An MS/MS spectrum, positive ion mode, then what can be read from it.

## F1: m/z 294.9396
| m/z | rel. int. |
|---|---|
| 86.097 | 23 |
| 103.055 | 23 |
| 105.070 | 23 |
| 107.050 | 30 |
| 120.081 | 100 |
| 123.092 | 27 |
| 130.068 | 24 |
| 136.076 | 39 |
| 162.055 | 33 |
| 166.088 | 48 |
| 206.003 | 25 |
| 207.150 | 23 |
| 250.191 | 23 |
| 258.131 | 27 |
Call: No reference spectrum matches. No confident formula. Low-mass fragments fit 86.097 C5H12N+. Eluted at 0.5 min.

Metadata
Sample origin: Mus musculus
MS platform: maXis
Run details: treatment: pHMO in drinking water; method: C18 reverse phase, positive ESI LC-MS/MS; material: feces; time: day after treatment: d14; treatment stage: Post-treatment
Keywords: Metabolomics
